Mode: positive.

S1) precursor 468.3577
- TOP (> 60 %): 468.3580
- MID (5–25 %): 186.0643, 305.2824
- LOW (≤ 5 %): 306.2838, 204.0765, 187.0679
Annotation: Ranked ion formulas (unconfirmed): C29H46N3O2+ 0.33. tR 537 s.

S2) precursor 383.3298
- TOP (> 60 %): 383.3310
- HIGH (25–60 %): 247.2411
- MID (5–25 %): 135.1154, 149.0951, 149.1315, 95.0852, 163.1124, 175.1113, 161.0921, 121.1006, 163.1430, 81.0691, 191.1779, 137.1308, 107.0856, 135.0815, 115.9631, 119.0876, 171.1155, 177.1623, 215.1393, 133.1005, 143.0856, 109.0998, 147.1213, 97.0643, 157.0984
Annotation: [M+H]+ of C27H42O; best candidate, uncertain: CC(C)CCCC(C)C1CCC2C3=CC=C4CC(=O)CCC4(C)C3CCC21C. Class: Steroids and steroid derivatives. Confidence 0.64. tR 605 s.
Possible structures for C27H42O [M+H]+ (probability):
CC(C)CCCC(C)C1CCC2C3=CC=C4CC(=O)CCC4(C)C3CCC21C 0.64
3,5-cholestadien-7-one, CC(C)CCCC(C)C1CCC2C3C(=O)C=C4C=CCCC4(C)C3CCC12C 0.10
other 0.26

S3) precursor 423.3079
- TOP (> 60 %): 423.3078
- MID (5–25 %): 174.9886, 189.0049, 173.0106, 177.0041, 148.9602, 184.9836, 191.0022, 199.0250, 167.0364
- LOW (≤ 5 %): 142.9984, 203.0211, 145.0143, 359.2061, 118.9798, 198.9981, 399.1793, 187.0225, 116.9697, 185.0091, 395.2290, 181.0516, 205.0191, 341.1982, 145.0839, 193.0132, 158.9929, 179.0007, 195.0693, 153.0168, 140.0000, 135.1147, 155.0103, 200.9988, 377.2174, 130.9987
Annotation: Unassigned. tR 542 s.

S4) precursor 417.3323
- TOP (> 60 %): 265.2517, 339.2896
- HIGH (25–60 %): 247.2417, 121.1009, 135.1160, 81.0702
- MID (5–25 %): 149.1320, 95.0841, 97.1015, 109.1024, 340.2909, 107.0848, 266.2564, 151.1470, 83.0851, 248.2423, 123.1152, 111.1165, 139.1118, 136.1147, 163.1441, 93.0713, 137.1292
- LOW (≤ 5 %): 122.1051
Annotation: By mass alone: 135.1160 C10H15+, 121.1009 C9H13+, 81.0702 C6H9+. Ranked ion formulas (unconfirmed): C22H45N2O5+ 0.27. tR 487 s.

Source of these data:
Sample origin: Mus musculus
MS platform: impact
Method: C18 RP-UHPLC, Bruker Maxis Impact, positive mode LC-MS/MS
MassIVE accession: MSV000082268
